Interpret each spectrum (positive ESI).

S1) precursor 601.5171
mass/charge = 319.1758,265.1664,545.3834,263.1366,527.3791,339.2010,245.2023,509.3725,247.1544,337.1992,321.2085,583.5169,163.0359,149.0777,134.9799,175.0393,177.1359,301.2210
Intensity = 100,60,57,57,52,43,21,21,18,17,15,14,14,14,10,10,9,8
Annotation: Tentative composition C39H69O4+. A better scan would help confirm this. Much of the strong signal is not assigned to this ion. Observed at 27.6 min.

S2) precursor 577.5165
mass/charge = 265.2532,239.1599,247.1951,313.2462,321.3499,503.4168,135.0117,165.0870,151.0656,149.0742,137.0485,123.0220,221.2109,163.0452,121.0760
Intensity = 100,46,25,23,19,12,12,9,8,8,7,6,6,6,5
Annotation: Tentative composition C37H69O4+. Observed at 28.0 min.

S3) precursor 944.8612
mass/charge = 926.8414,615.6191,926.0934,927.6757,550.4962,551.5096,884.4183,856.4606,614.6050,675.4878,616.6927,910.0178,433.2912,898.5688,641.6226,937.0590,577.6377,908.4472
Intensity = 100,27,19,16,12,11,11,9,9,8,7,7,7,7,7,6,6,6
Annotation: Tentative composition C60H114NO6+. Observed at 27.7 min.

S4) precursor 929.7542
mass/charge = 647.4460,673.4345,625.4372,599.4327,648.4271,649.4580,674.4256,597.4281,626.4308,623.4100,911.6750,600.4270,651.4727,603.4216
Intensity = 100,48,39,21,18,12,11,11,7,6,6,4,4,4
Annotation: Composition C59H102NaO6+; not identified further. A better scan would help confirm this. Much of the strong signal is not assigned to this ion. Observed at 27.5 min.

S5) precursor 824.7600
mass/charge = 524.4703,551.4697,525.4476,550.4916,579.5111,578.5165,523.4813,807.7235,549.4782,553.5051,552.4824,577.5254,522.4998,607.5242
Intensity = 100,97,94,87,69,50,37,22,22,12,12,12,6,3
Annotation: Tentative composition C51H100NO6+. The selected precursor is its M+2 isotope peak. Observed at 27.6 min.

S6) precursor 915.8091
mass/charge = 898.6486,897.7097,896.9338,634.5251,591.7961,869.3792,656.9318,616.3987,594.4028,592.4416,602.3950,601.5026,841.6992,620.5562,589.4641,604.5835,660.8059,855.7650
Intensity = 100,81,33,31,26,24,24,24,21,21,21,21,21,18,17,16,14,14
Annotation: Tentative composition C57H107N2O6+. This ion alone may not settle the call. Much of the strong signal is not assigned to this ion. Observed at 27.6 min.

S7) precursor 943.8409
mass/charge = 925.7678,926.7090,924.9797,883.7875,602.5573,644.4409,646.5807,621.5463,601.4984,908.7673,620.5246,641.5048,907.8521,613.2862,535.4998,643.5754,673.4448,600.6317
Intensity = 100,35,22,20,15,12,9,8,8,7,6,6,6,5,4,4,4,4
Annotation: Tentative composition C59H111N2O6+. This ion alone may not settle the call. Much of the strong signal is not assigned to this ion. Observed at 28.2 min.

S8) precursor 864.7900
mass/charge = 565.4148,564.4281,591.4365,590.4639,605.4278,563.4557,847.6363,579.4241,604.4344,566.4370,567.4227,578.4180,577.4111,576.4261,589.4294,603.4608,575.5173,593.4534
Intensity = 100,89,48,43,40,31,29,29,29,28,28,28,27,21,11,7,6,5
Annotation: Tentative composition C54H104NO6+. The selected precursor is its M+2 isotope peak. Observed at 27.9 min.

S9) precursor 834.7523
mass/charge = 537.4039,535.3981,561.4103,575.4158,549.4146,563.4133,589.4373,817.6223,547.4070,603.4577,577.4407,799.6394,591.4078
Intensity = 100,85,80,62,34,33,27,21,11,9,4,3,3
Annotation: Composition C52H100NO6+; not identified further. A better scan would help confirm this. Much of the strong signal is not assigned to this ion. Observed at 27.3 min.

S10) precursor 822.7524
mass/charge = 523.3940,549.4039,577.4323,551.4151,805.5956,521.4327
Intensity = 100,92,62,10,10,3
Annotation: Composition C51H100NO6+; not identified further. A better scan would help confirm this. Much of the strong signal is not assigned to this ion. Observed at 27.6 min.

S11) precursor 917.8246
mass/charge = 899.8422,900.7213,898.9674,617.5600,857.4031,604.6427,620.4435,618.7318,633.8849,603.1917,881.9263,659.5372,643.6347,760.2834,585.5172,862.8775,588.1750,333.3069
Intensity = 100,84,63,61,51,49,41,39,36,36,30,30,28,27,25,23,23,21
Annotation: Tentative composition C57H109N2O6+. A better scan would help confirm this. Much of the strong signal is not assigned to this ion. Observed at 28.1 min.

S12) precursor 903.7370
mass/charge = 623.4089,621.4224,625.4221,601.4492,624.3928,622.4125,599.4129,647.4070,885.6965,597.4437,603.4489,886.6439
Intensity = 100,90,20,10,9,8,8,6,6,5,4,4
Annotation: Composition C57H100NaO6+; not identified further. A better scan would help confirm this. Much of the strong signal is not assigned to this ion. Observed at 27.3 min.

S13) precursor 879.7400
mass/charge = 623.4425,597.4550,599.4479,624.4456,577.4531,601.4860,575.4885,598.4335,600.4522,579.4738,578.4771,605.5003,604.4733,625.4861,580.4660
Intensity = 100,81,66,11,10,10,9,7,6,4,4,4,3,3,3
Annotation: Tentative composition C57H99O6+. A better scan would help confirm this. Observed at 27.6 min.

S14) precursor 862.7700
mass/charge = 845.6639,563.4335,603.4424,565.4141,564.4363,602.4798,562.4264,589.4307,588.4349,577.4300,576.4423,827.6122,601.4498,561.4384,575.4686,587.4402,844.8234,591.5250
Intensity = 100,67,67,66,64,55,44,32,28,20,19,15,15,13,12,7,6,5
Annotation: Tentative composition C54H102NO6+. The selected precursor is its M+2 isotope peak. Observed at 27.4 min.

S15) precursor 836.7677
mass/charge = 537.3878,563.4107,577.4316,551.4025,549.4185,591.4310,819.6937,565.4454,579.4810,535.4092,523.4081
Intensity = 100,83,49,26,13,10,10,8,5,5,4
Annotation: Composition C52H102NO6+; not identified further. A better scan would help confirm this. Much of the strong signal is not assigned to this ion. Observed at 27.9 min.

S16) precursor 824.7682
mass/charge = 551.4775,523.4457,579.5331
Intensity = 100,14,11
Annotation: Tentative composition C51H102NO6+. Much of the strong signal is not assigned to this ion. Observed at 28.1 min.

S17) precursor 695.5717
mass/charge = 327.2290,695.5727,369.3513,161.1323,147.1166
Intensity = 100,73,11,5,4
ann = C20H32NaO2+,precursor,C27H45+,C12H17+,-
Annotation: Probably CE 20:4, C47H76O2, as [M+Na]+. Confidence 0.80. Observed at 28.0 min.

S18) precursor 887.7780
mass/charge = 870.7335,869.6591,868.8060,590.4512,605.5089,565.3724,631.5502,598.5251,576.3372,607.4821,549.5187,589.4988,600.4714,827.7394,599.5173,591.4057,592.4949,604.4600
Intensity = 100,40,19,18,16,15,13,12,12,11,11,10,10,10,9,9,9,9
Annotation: Tentative composition C55H103N2O6+. This ion alone may not settle the call. Observed at 27.2 min.

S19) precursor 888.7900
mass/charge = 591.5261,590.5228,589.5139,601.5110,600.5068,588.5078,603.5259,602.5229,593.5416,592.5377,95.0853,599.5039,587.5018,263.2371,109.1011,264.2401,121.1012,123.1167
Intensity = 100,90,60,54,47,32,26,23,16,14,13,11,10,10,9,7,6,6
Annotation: Tentative composition C56H104NO6+. The selected precursor is its M+2 isotope peak. Observed at 27.5 min.

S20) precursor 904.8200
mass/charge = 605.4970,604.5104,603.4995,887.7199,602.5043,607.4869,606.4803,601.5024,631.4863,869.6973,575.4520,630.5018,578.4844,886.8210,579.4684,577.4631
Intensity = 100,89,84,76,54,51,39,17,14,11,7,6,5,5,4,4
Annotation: Composition C57H108NO6+; not identified further. The selected precursor is its M+2 isotope peak. Observed at 28.2 min.

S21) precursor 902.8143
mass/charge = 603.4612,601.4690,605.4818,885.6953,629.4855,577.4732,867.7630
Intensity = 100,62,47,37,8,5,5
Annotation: Tentative composition C57H108NO6+. Much of the strong signal is not assigned to this ion. Observed at 28.2 min.

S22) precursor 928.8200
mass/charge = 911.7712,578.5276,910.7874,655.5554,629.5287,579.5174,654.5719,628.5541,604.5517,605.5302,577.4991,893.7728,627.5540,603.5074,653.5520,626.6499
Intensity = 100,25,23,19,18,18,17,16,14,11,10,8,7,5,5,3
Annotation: Composition C59H108NO6+; not identified further. The selected precursor is its M+2 isotope peak. Observed at 27.9 min.

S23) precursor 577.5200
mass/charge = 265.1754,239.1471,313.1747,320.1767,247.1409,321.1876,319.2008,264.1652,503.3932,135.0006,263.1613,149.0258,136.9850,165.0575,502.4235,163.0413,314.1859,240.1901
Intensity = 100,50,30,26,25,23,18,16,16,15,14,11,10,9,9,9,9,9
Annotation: Composition C37H69O4+; not identified further. A better scan would help confirm this. Much of the strong signal is not assigned to this ion. Observed at 27.7 min.

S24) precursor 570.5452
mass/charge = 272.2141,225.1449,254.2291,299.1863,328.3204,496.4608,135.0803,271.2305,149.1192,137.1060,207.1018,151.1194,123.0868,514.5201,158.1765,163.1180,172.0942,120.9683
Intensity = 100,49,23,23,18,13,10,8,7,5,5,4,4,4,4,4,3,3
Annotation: Tentative composition C35H72NO4+. A better scan would help confirm this. Observed at 27.6 min.

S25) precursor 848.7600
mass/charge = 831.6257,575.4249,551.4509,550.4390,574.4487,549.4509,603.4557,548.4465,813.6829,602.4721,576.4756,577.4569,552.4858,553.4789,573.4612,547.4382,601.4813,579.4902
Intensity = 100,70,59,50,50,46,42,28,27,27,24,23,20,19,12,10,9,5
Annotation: Tentative composition C53H100NO6+. The selected precursor is its M+2 isotope peak. Observed at 27.3 min.

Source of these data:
Source: Homo sapiens
Acquired on: LTQ Velos ETD
Preparation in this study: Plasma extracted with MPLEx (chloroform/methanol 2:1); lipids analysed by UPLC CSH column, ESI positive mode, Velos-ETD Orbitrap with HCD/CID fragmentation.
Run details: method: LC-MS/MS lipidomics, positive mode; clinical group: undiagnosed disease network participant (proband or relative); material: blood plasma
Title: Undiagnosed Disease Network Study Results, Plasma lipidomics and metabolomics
